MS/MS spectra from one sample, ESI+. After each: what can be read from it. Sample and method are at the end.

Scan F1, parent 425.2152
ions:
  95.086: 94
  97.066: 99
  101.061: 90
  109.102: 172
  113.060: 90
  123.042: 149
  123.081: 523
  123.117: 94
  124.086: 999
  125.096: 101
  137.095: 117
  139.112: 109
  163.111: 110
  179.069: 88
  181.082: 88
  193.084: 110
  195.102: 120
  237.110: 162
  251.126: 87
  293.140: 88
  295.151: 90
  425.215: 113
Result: C20H34NaO8+; most likely C20H34O8 as [M+Na]+. No structure assigned. This scan alone may not settle the call. It comes off at 11.4 min.
Peak formulas, by exact mass: 425.215 precursor; 251.126 C12H20NaO4+; 193.084 C9H14NaO3+; 179.069 C8H12NaO3+; 139.112 C9H15O+; 125.096 C8H13O+; 123.117 C9H15+; 113.060 C6H9O2+; 109.102 C8H13+; 101.061 C5H9O2+; 95.086 C7H11+

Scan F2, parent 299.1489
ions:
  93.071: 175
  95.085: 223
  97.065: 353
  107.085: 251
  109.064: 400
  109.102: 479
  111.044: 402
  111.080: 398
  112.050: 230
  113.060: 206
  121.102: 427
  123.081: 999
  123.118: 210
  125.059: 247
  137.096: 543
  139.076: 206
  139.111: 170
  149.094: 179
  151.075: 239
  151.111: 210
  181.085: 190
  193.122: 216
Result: Ion formula probably C15H23O6+. It comes off at 10.8 min.
Peak formulas, by exact mass: 193.122 C12H17O2+; 151.111 C10H15O+; 151.075 C9H11O2+; 139.076 C8H11O2+; 137.096 C9H13O+; 125.059 C7H9O2+; 123.118 C9H15+; 121.102 C9H13+; 113.060 C6H9O2+; 111.080 C7H11O+; 111.044 C6H7O2+; 109.102 C8H13+; 109.064 C7H9O+; 107.085 C8H11+; 97.065 C6H9O+; 95.085 C7H11+

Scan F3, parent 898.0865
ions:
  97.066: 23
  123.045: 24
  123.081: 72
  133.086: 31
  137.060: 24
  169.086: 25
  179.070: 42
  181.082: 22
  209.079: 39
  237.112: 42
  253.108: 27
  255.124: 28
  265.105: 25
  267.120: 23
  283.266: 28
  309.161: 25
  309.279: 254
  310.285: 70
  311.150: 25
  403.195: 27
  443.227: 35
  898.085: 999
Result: By mass alone: 133.086 C6H13O3+, 97.066 C6H9O+. It comes off at 11.4 min.

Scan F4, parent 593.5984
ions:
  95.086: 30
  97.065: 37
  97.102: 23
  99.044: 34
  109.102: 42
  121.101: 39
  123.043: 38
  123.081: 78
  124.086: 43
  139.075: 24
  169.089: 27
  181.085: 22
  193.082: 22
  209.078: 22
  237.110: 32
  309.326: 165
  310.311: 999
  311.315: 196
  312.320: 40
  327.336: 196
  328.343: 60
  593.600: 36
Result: [M+H]+ of C38H76N2O2; probably CCCCCCCCCCCCCCCCCC(=O)NCCNC(=O)CCCCCCCCCCCCCCCCC or a near isomer. Likely class: Fatty Acyls. It comes off at 11.4 min.
Peak formulas, by exact mass: 593.600 precursor; 310.311 C20H40NO+; 109.102 C8H13+
Candidates for C38H76N2O2 [M+H]+, with the chance of each: CCCCCCCCCCCCCCCCCC(=O)NCCNC(=O)CCCCCCCCCCCCCCCCC 72%; other 28%

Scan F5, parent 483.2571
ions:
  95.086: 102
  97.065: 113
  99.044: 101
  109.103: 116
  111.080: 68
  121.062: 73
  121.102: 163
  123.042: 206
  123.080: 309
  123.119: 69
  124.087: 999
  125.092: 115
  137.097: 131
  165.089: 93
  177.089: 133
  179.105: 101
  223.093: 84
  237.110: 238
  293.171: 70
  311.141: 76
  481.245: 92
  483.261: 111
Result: By mass alone: 124.087 C6H10N3+, 111.080 C7H11O+, 99.044 C5H7O2+, 97.065 C6H9O+, 95.086 C7H11+. It comes off at 11.4 min.

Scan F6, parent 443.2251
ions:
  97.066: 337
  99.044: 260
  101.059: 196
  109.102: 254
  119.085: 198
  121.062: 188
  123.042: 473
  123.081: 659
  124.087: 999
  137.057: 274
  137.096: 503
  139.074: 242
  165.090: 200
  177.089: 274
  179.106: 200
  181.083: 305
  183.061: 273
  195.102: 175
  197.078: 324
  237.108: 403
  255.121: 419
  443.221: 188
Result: Ion formula probably C20H36NaO9+. Another ion of the same compound would help confirm this. It comes off at 11.5 min.
Peak formulas, by exact mass: 177.089 C9H14NaO2+; 165.090 C8H14NaO2+; 137.096 C9H13O+; 121.062 C6H10NaO+; 119.085 C9H11+; 109.102 C8H13+; 101.059 C5H9O2+; 99.044 C5H7O2+; 97.066 C6H9O+

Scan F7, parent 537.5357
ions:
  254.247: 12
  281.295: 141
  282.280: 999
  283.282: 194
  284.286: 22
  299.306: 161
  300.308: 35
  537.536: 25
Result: [M+H]+ of C34H68N2O2; a weak lead is N-[2-(hexadecanoylamino)ethyl]hexadecanamide, CCCCCCCCCCCCCCCC(=O)NCCNC(=O)CCCCCCCCCCCCCCC or something close to it. Likely class: Fatty Acyls. It comes off at 11.8 min.
Peak formulas, by exact mass: 537.536 precursor; 299.306 C18H39N2O+; 282.280 C18H36NO+; 281.295 C18H37N2+
Candidates for C34H68N2O2 [M+H]+, with the chance of each: N-[2-(hexadecanoylamino)ethyl]hexadecanamide, CCCCCCCCCCCCCCCC(=O)NCCNC(=O)CCCCCCCCCCCCCCC 68%; other 32%

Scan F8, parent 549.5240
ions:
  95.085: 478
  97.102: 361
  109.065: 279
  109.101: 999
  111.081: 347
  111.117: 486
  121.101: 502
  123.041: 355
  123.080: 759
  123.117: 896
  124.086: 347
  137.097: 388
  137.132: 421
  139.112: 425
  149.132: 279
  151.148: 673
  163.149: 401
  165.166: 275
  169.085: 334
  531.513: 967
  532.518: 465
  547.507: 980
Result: By mass alone: 163.149 C12H19+, 139.112 C9H15O+, 137.097 C9H13O+, 123.117 C9H15+, 121.101 C9H13+, 111.081 C7H11O+, 109.065 C7H9O+, 97.102 C7H13+, 95.085 C7H11+. It comes off at 10.9 min.

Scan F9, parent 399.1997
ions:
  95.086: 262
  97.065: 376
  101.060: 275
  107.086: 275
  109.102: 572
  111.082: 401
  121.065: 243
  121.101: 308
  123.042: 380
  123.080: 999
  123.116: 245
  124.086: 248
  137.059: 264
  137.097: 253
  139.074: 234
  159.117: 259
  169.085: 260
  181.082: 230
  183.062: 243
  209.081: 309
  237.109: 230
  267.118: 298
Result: By mass alone: 121.065 C8H9O+, 109.102 C8H13+, 107.086 C8H11+, 101.060 C5H9O2+, 97.065 C6H9O+, 95.086 C7H11+. It comes off at 10.9 min.

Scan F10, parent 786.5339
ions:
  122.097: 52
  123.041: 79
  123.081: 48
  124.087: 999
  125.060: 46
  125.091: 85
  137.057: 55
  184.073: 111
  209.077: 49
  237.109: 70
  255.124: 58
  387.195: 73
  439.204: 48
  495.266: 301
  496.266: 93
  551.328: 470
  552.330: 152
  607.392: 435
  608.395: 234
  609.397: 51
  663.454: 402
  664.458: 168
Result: By mass alone: 124.087 C6H10N3+, 122.097 C8H12N+. It comes off at 11.5 min.

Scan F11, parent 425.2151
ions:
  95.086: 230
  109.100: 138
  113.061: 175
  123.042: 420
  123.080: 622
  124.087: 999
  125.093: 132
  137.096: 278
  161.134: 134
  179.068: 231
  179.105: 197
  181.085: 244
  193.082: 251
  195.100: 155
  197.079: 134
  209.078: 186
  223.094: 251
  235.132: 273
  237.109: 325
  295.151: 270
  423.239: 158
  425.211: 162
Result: C20H34NaO8+; most likely C20H34O8 as [M+Na]+. No structure assigned. This scan alone may not settle the call. It comes off at 11.9 min.
Peak formulas, by exact mass: 425.211 precursor; 235.132 C12H20NaO3+; 223.094 C10H16NaO4+; 179.105 C9H16NaO2+; 179.068 C8H12NaO3+; 137.096 C9H13O+; 113.061 C6H9O2+; 95.086 C7H11+

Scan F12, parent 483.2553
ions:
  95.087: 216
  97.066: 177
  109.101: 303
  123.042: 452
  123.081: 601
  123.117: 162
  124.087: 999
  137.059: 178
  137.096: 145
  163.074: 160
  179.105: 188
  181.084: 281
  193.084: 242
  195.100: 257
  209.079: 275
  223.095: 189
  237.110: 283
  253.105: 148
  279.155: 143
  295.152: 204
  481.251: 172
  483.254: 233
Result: By mass alone: 123.117 C9H15+, 109.101 C8H13+. It comes off at 10.8 min.

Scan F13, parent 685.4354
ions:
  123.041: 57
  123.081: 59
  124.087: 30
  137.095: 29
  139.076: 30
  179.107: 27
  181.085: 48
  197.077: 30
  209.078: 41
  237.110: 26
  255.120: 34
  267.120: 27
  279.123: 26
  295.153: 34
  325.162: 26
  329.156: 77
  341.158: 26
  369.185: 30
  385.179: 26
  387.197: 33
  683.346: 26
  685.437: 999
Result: Ion formula probably C42H63NaO4P+. Another ion of the same compound would help confirm this. It comes off at 11.5 min.

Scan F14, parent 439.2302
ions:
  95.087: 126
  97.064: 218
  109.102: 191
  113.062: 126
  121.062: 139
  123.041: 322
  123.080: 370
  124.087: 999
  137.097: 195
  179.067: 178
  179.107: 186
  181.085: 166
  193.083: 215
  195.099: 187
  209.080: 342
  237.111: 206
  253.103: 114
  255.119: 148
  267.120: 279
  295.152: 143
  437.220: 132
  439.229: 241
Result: By mass alone: 137.097 C9H13O+, 124.087 C6H10N3+. It comes off at 11.7 min.

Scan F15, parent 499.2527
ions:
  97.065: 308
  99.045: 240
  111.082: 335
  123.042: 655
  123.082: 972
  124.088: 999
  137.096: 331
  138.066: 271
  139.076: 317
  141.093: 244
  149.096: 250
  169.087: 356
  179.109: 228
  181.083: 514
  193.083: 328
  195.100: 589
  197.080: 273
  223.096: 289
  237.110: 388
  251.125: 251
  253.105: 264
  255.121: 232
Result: Ion formula probably C23H40NaO10+. It comes off at 11.2 min.
Peak formulas, by exact mass: 253.105 C11H18NaO5+; 223.096 C10H16NaO4+; 193.083 C9H14NaO3+; 169.087 C9H13O3+; 149.096 C10H13O+; 139.076 C8H11O2+; 137.096 C9H13O+; 99.045 C5H7O2+; 97.065 C6H9O+

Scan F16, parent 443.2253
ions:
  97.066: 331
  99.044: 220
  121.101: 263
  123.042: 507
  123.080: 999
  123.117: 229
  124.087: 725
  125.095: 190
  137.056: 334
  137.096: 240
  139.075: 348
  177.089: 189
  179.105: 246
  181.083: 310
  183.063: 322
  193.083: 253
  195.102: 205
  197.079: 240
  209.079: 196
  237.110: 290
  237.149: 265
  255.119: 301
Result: Ion formula probably C20H36NaO9+. This scan alone may not settle the call. It comes off at 10.9 min.
Peak formulas, by exact mass: 237.149 C14H21O3+; 183.063 C7H12NaO4+; 179.105 C9H16NaO2+; 177.089 C9H14NaO2+; 139.075 C8H11O2+; 137.096 C9H13O+; 125.095 C6H14NaO+; 123.117 C9H15+; 121.101 C9H13+; 99.044 C5H7O2+; 97.066 C6H9O+

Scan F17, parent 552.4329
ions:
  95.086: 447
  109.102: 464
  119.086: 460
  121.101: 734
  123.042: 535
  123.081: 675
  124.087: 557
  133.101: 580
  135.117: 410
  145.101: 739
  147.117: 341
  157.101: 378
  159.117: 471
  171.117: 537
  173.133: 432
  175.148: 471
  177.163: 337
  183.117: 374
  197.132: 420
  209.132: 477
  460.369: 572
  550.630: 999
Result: By mass alone: 173.133 C13H17+, 135.117 C10H15+, 133.101 C10H13+, 124.087 C6H10N3+, 121.101 C9H13+, 119.086 C9H11+, 109.102 C8H13+, 95.086 C7H11+. It comes off at 11.1 min.

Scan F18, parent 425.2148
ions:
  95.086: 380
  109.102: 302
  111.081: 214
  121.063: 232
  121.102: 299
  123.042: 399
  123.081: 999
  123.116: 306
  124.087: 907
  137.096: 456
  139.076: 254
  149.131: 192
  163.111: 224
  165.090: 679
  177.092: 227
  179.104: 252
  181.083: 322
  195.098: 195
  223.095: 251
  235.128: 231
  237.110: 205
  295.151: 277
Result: C20H34NaO8+; most likely C20H34O8 as [M+Na]+. No structure assigned. This scan alone may not settle the call. It comes off at 10.9 min.
Peak formulas, by exact mass: 223.095 C10H16NaO4+; 177.092 C11H13O2+; 163.111 C11H15O+; 139.076 C8H11O2+; 137.096 C9H13O+; 123.116 C9H15+; 121.102 C9H13+; 121.063 C6H10NaO+; 111.081 C7H11O+; 109.102 C8H13+; 95.086 C7H11+

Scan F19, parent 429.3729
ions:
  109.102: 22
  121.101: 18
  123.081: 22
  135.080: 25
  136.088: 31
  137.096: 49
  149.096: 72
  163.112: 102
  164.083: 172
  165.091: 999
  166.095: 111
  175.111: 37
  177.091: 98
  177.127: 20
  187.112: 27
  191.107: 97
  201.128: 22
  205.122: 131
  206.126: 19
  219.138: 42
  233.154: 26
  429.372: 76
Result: C29H49O2+; most likely C29H48O2 as [M+H]+. No structure assigned. Likely class: Prenol lipids. It comes off at 10.9 min.
Peak formulas, by exact mass: 429.372 precursor; 219.138 C14H19O2+; 205.122 C13H17O2+; 191.107 C12H15O2+; 177.091 C11H13O2+; 165.091 C10H13O2+; 164.083 C10H12O2+•; 163.112 C11H15O+; 149.096 C10H13O+; 137.096 C9H13O+
Candidates for C29H48O2 [M+H]+, with the chance of each: C=C(C)CCCC(C)CCCC(C)CCCC1(C)CCc2c(C)c(O)c(C)c(C)c2O1 30%; C=C(C)C(CCC(C)CCCC(C)C)CCC1(C)CCc2c(C)c(O)c(C)c(C)c2O1 3%; other 67%

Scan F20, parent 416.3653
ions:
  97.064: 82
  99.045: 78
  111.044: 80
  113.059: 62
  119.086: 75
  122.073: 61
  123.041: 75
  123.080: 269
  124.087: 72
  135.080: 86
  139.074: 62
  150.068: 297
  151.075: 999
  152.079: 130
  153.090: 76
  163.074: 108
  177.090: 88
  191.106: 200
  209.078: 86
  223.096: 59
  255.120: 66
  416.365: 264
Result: By mass alone: 119.086 C9H11+, 99.045 C5H7O2+. It comes off at 10.7 min.

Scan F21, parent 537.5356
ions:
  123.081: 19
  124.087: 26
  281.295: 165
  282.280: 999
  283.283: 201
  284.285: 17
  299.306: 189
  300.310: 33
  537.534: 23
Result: [M+H]+ of C34H68N2O2; a weak lead is N-[2-(hexadecanoylamino)ethyl]hexadecanamide, CCCCCCCCCCCCCCCC(=O)NCCNC(=O)CCCCCCCCCCCCCCC or something close to it. Likely class: Fatty Acyls. It comes off at 11.8 min.
Peak formulas, by exact mass: 537.534 precursor; 299.306 C18H39N2O+; 282.280 C18H36NO+; 281.295 C18H37N2+
Candidates for C34H68N2O2 [M+H]+, with the chance of each: N-[2-(hexadecanoylamino)ethyl]hexadecanamide, CCCCCCCCCCCCCCCC(=O)NCCNC(=O)CCCCCCCCCCCCCCC 68%; other 32%

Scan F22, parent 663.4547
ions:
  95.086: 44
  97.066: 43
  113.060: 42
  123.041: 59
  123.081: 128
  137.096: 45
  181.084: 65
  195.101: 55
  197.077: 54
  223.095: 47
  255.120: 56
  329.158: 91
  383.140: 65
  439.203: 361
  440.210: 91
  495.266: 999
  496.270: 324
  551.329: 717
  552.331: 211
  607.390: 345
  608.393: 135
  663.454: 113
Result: [M+H]+ of C42H63O4P, probably Tris(2,4-di-tert-butylphenyl)phosphate, CC(C)(C)c1ccc(OP(=O)(Oc2ccc(C(C)(C)C)cc2C(C)(C)C)Oc2ccc(C(C)(C)C)cc2C(C)(C)C)c(C(C)(C)C)c1. It comes off at 11.5 min.

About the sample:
Species named by the depositors: Homo sapiens
Mass spectrometer: maXis
Sample: extract: ethanol; method: C18 RP-UHPLC, positive polarity, Bruker maXis Impact
Project: CIAO C18-LC-MS/MS Positive Polarity
Repository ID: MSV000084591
